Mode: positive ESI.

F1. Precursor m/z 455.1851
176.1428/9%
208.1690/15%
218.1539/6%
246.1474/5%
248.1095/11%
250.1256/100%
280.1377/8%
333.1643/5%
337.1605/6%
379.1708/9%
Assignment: Best ion formula, uncertain: C21H31N2O7S+. Observed at 12.1 min.
Ranked candidates for C21H30N2O7S [M+H]+: CCc1cccc(C)c1N(C(=O)CSCC(NC(=O)CC(=O)O)C(=O)O)C(C)COC: 0.48; not listed: 0.52
Peak formulas, by exact mass: 176.1428 = C12H18N+; 208.1690 = C13H22NO+; 218.1539 = C14H20NO+; 246.1474 = C15H20NO2+; 248.1095 = C14H18NOS+; 250.1256 = C14H20NOS+; 280.1377 = C11H22NO7+; 333.1643 = C14H25N2O7+

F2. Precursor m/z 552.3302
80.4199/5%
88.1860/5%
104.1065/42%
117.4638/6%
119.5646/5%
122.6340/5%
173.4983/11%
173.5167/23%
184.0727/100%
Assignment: Best ion formula, uncertain: C26H51NO9P+. Observed at 12.2 min.
Peak formulas, by exact mass: 104.1065 = C5H14NO+; 184.0727 = C5H15NO4P+

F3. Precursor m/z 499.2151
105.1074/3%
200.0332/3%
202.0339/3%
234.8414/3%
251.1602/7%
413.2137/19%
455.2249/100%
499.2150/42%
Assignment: Ion C22H36NaO11+, likely [M+Na]+ of C22H36O11; structure open. Observed at 12.0 min.

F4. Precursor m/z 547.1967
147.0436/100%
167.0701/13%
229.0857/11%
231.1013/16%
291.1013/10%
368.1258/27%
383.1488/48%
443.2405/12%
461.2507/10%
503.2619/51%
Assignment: Best ion formula, uncertain: C31H31O9+. Observed at 12.2 min.
Peak formulas, by exact mass: 147.0436 = C9H7O2+; 167.0701 = C9H11O3+; 229.0857 = C14H13O3+; 231.1013 = C14H15O3+; 291.1013 = C19H15O3+

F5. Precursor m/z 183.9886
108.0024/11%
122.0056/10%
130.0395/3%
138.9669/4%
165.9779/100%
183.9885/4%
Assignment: [M+H]+ of C7H5NOS2; best candidate, uncertain: 2-hydroxysulfanyl-1,3-benzothiazole, OSc1nc2ccccc2s1. Observed at 12.2 min.
Ranked candidates for C7H5NOS2 [M+H]+: 2-hydroxysulfanyl-1,3-benzothiazole, OSc1nc2ccccc2s1: 0.58; not listed: 0.42
Peak formulas, by exact mass: 108.0024 = C6H4S+•; 122.0056 = C6H4NS+; 165.9779 = C7H4NS2+; 183.9885 = C7H6NOS2+ (precursor)

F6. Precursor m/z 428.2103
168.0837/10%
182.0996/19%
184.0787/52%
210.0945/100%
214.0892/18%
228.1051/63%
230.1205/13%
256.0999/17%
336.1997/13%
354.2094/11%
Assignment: Best ion formula, uncertain: C21H34NO6S+. Observed at 12.2 min.
Peak formulas, by exact mass: 168.0837 = C9H14NS+; 182.0996 = C10H16NS+; 184.0787 = C9H14NOS+; 210.0945 = C11H16NOS+; 214.0892 = C10H16NO2S+; 228.1051 = C11H18NO2S+; 230.1205 = C11H20NO2S+; 256.0999 = C12H18NO3S+; 354.2094 = C19H32NO3S+

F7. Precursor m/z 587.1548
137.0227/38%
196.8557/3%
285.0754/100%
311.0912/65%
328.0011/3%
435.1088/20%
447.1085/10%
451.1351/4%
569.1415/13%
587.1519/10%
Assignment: Best ion formula, uncertain: C32H27O11+. Observed at 12.1 min.
Peak formulas, by exact mass: 137.0227 = C7H5O3+; 285.0754 = C16H13O5+; 569.1415 = C32H25O10+; 587.1519 = C32H27O11+ (precursor)

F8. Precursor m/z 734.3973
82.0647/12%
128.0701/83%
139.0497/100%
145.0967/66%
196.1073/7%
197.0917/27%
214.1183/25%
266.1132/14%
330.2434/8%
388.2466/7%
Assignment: Small ions: 145.0967 C6H13N2O2+, 139.0497 C6H7N2O2+, 128.0701 C6H10NO2+, 82.0647 C5H8N+. Observed at 12.2 min.

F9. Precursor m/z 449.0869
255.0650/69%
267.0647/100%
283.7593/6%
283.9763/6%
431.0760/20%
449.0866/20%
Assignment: Ranked ion formulas (unconfirmed): C19H22NaO9S+, score 0.37. Observed at 12.1 min.

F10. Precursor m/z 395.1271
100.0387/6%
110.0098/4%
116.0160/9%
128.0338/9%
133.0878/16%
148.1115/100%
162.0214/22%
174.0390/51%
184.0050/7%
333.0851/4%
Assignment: Ranked ion formulas (unconfirmed): C18H23N2O6S+, score 0.64. Top candidate: [M+H]+ of C18H22N2O6S. Assuming C18H23N2O6S+: fragments: 184.0050 C7H6NO3S+, 174.0390 C6H8NO5+, 162.0214 C5H8NO3S+, 148.1115 C10H14N+, 128.0338 C5H6NO3+, 116.0160 C4H6NOS+, 100.0387 C4H6NO2+. Observed at 12.1 min.

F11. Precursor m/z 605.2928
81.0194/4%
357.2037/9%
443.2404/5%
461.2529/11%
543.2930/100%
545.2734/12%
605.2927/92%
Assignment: Ion C30H46NaO11+, likely [M+Na]+ of C30H46O11; structure open. Observed at 12.0 min.

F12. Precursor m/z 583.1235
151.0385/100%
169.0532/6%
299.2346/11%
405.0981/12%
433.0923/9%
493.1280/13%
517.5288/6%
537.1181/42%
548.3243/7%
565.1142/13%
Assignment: Ranked ion formulas (unconfirmed): C30H25ClN2NaO7+, score 0.37. Observed at 12.1 min.

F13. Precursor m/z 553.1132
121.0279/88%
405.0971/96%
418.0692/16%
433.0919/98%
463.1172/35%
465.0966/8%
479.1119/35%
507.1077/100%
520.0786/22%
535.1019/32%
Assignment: Ion C31H21O10+, likely [M+H]+ of C31H20O10; structure open. Observed at 12.0 min.

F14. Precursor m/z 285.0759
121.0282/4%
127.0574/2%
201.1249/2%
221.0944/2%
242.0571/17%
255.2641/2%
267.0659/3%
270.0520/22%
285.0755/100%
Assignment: [M+H]+ of C16H12O5; a weak lead is Acacetin, COc1ccc(-c2cc(=O)c3c(O)cc(O)cc3o2)cc1 or something close to it. Observed at 12.0 min.
Ranked candidates for C16H12O5 [M+H]+: Acacetin, COc1ccc(-c2cc(=O)c3c(O)cc(O)cc3o2)cc1: 0.10; Genkwanin, COc1cc(O)c2c(=O)cc(-c3ccc(O)cc3)oc2c1: 0.08; not listed: 0.82
Peak formulas, by exact mass: 121.0282 = C7H5O2+; 242.0571 = C14H10O4+•; 270.0520 = C15H10O5+•; 285.0755 = C16H13O5+ (precursor)

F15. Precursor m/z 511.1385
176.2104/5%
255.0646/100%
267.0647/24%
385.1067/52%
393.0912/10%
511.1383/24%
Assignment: Best ion formula, uncertain: C30H23O8+. Observed at 12.1 min.
Peak formulas, by exact mass: 255.0646 = C15H11O4+; 267.0647 = C16H11O4+; 385.1067 = C24H17O5+; 511.1383 = C30H23O8+ (precursor)

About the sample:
MS platform: Orbitrap Fusion
Study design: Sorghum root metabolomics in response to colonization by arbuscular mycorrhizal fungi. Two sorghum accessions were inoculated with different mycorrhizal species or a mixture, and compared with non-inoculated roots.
This injection: run type: pooled QC; method: HSS T3 reversed-phase LC, positive ESI, Orbitrap Fusion
Data set: Sorghum Root Metabolomics
MassIVE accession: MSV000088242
